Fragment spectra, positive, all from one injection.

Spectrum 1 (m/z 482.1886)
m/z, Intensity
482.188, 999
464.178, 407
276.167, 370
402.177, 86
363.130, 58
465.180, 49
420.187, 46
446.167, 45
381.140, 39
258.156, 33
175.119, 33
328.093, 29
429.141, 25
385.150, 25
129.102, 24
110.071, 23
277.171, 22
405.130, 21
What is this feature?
Mass differences fit H2O to 464.178, 2 H2O to 446.167. Tentative formulas, best first: C18H33N3O10P+ (91% of fragment height); C23H29N3NaO7+ (91% of fragment height). Eluted at 127 s.

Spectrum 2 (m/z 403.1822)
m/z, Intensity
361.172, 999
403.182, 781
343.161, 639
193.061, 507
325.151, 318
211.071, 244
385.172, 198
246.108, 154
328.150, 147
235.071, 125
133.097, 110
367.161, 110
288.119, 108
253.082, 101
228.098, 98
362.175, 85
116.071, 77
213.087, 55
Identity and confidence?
Ion C16H27N4O8+, likely [M+H]+ of C16H26N4O8; structure open. Confidence 0.89. Eluted at 92 s.
Peaks: m/z 403.182 precursor; m/z 385.172 C16H25N4O7+ (H2O lost); m/z 367.161 C16H23N4O6+ (2 H2O lost); m/z 361.172 C14H25N4O7+ (C2H2O lost); m/z 343.161 C14H23N4O6+ (C2H4O2 lost); m/z 328.150 C14H22N3O6+ (C2H5NO2 lost); m/z 325.151 C14H21N4O5+ (C2H6O3 lost); m/z 288.119 C11H18N3O6+; m/z 253.082 C11H13N2O5+; m/z 246.108 C9H16N3O5+; m/z 228.098 C9H14N3O4+; m/z 213.087 C9H13N2O4+; m/z 211.071 C9H11N2O4+; m/z 193.061 C9H9N2O3+; m/z 133.097 C5H13N2O2+; m/z 116.071 C5H10NO2+
Structure candidates, most likely first: CC(=O)N(O)CCCNC(=O)CC1(O)CC(=O)N(CCCN(O)C(C)=O)C1=O as [M+H]+, p=30%; Schizokinen, CC(=O)N(O)CCCNC(=O)CC(O)(CC(=O)NCCCN(O)C(C)=O)C(=O)O as [M+H-H2O]+, p=25%; none of these, p=45%

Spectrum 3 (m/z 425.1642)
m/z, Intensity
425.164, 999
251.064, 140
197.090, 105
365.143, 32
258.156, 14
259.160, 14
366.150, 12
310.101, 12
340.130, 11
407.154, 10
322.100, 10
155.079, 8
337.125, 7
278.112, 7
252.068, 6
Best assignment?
[M+Na]+ of C16H26N4O8, probably CC(=O)N(O)CCCNC(=O)CC1(O)CC(=O)N(CCCN(O)C(C)=O)C1=O. Likely class: Carboxylic acids and derivatives. Confidence 0.76. Eluted at 93 s.
Peaks: m/z 425.164 precursor; m/z 407.154 C16H24N4NaO7+ (H2O lost); m/z 365.143 C14H22N4NaO6+ (C2H4O2 lost); m/z 322.100 C12H17N3NaO6+; m/z 310.101 C11H17N3NaO6+; m/z 251.064 C9H12N2NaO5+; m/z 197.090 C7H14N2NaO3+; m/z 155.079 C5H12N2NaO2+
Structure candidates for C16H26N4O8 [M+Na]+, most likely first: CC(=O)N(O)CCCNC(=O)CC1(O)CC(=O)N(CCCN(O)C(C)=O)C1=O, p=76%; none of these, p=24%

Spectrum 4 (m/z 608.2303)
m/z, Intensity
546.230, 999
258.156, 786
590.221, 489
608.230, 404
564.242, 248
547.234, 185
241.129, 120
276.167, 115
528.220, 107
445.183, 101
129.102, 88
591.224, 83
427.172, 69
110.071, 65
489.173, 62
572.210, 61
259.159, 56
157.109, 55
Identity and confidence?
Mass differences fit H2O to 590.221, CO2 to 564.242. Fragments with one fitting formula: 110.071 C5H8N3+. Tentative formulas, best first: C34H31FN5O5+ (96% of fragment height). Eluted at 129 s.

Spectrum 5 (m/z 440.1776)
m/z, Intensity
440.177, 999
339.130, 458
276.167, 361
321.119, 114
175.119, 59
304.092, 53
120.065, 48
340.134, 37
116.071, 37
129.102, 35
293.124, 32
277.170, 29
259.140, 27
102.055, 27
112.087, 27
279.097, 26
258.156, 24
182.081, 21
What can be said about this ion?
Fragments with one fitting formula: 129.102 C6H13N2O+, 120.065 C4H10NO3+, 116.071 C5H10NO2+, 112.087 C5H10N3+, 102.055 C4H8NO2+. Tentative formulas, best first: C18H26N5O8+ (92% of fragment height). Eluted at 99 s.

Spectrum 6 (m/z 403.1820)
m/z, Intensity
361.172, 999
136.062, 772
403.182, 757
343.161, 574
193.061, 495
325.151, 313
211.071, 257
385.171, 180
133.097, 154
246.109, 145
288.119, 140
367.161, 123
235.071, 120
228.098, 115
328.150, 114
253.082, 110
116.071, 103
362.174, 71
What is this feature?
Ion C16H27N4O8+, likely [M+H]+ of C16H26N4O8; structure open. Confidence 0.87. Eluted at 53 s.
Peaks: m/z 403.182 precursor; m/z 385.171 C16H25N4O7+ (H2O lost); m/z 367.161 C16H23N4O6+ (2 H2O lost); m/z 361.172 C14H25N4O7+ (C2H2O lost); m/z 343.161 C14H23N4O6+ (C2H4O2 lost); m/z 328.150 C14H22N3O6+ (C2H5NO2 lost); m/z 325.151 C14H21N4O5+ (C2H6O3 lost); m/z 288.119 C11H18N3O6+; m/z 253.082 C11H13N2O5+; m/z 246.109 C9H16N3O5+; m/z 228.098 C9H14N3O4+; m/z 211.071 C9H11N2O4+; m/z 193.061 C9H9N2O3+; m/z 133.097 C5H13N2O2+; m/z 116.071 C5H10NO2+
Structure candidates, most likely first: CC(=O)N(O)CCCNC(=O)CC1(O)CC(=O)N(CCCN(O)C(C)=O)C1=O as [M+H]+, p=30%; Schizokinen, CC(=O)N(O)CCCNC(=O)CC(O)(CC(=O)NCCCN(O)C(C)=O)C(=O)O as [M+H-H2O]+, p=25%; none of these, p=45%

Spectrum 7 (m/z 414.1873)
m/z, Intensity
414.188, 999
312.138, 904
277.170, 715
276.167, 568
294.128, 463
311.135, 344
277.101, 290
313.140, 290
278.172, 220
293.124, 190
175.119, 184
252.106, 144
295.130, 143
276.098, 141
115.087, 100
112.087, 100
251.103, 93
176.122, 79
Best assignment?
Fragments with one fitting formula: 115.087 C5H11N2O+, 112.087 C5H10N3+. Tentative formulas, best first: C19H32N3O3S2+ (88% of fragment height). Eluted at 84 s.

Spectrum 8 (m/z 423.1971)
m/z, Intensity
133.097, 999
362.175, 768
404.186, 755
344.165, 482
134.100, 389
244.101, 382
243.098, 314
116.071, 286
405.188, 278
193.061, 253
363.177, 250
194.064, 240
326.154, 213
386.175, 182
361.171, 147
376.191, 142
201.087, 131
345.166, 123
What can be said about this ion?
Fragments with one fitting formula: 133.097 C5H13N2O2+, 116.071 C5H10NO2+. Eluted at 51 s.

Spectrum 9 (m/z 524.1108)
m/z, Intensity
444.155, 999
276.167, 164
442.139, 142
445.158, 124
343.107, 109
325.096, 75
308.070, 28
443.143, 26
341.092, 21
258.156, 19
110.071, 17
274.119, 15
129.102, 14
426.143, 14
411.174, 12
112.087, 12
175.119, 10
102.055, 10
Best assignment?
Ion formula probably C17H26N5O10S2+. Confidence 0.56. Eluted at 109 s.
Peaks: m/z 444.155 C17H26N5O7S+ (SO3 lost); m/z 442.139 C17H24N5O7S+ (H2O3S lost); m/z 276.167 C10H22N5O4+

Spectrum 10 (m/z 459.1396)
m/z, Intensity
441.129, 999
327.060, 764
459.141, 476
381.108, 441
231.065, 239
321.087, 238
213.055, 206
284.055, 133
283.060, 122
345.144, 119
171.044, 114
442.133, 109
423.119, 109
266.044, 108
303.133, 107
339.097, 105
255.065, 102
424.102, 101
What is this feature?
Ion formula probably C22H23N2O9+. Confidence 0.72. Eluted at 57 s.
Peaks: m/z 459.141 precursor; m/z 441.129 C22H21N2O8+ (H2O lost); m/z 424.102 C22H18NO8+ (H2O + NH3 lost); m/z 423.119 C22H19N2O7+ (2 H2O lost); m/z 381.108 C20H17N2O6+ (C2H6O3 lost); m/z 345.144 C18H21N2O5+; m/z 339.097 C18H15N2O5+; m/z 327.060 C16H11N2O6+; m/z 321.087 C18H13N2O4+; m/z 303.133 C16H19N2O4+; m/z 284.055 C15H10NO5+; m/z 283.060 C16H11O5+; m/z 266.044 C15H8NO4+; m/z 255.065 C15H11O4+; m/z 231.065 C13H11O4+; m/z 213.055 C13H9O3+; m/z 171.044 C11H7O2+

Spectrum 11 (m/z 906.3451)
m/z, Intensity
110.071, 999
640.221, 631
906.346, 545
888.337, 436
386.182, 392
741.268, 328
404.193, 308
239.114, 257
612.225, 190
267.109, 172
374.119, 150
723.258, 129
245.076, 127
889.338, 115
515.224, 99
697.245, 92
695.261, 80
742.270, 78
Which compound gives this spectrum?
Ion C38H52N9O17+, likely [M+H]+ of C38H51N9O17; structure open. Confidence 0.82. Eluted at 135 s.
Peaks: m/z 906.346 precursor; m/z 888.337 C38H50N9O16+ (H2O lost); m/z 245.076 C9H13N2O6+; m/z 110.071 C5H8N3+

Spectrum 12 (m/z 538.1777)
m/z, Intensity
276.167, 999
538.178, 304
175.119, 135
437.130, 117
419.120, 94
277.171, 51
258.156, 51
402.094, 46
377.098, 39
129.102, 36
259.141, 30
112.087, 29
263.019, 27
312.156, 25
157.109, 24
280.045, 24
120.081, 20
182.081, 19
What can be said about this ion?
No annotation. Eluted at 133 s.

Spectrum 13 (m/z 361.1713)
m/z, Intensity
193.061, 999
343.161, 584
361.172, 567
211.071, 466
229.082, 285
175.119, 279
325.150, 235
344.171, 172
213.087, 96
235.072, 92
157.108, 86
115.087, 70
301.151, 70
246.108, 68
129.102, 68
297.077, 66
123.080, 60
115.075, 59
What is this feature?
Mass differences fit H2O to 343.161, 2 H2O to 325.150. Fragments with one fitting formula: 157.108 C6H13N4O+, 129.102 C6H13N2O+, 115.087 C5H11N2O+, 115.075 C6H11O2+. Eluted at 53 s.

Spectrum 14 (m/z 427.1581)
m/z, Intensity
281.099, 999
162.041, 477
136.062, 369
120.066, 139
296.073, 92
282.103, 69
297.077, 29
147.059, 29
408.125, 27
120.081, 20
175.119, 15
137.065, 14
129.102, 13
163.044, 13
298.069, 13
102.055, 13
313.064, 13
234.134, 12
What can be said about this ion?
Tentatively CCC(O)C(NC(=O)Nc1ncnc2c1ncn2C1OC(CO)C(O)C1O)C(=O)O or a related isomer (C16H22N6O8, [M+H]+). Likely class: Purine nucleosides. Confidence 0.52. Eluted at 117 s.
Peaks: m/z 281.099 C10H13N6O4+; m/z 162.041 C6H4N5O+; m/z 136.062 C5H6N5+; m/z 120.066 C4H10NO3+

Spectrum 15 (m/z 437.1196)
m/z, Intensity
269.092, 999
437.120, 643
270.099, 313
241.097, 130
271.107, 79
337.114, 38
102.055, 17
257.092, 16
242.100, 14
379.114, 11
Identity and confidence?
Tentative formulas, best first: C19H21N2O10+ (100% of fragment height); C20H25N2O5S2+ (100% of fragment height). If right, neutral C19H20N2O10, [M+H]+. If C19H21N2O10+: peaks explained: 271.107 C15H15N2O3+, 269.092 C15H13N2O3+, 241.097 C14H13N2O2+. Eluted at 59 s.

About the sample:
Sample origin: Streptomyces sp.
Mass spectrometer: Q Exactive
Preparation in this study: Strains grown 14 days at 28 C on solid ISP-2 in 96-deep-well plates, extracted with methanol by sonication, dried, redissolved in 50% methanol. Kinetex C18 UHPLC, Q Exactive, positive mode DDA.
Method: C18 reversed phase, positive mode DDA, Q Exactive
Material: culture extract
Medium: ISP-2 agar
Extract: methanol
Time: 14 days
Title: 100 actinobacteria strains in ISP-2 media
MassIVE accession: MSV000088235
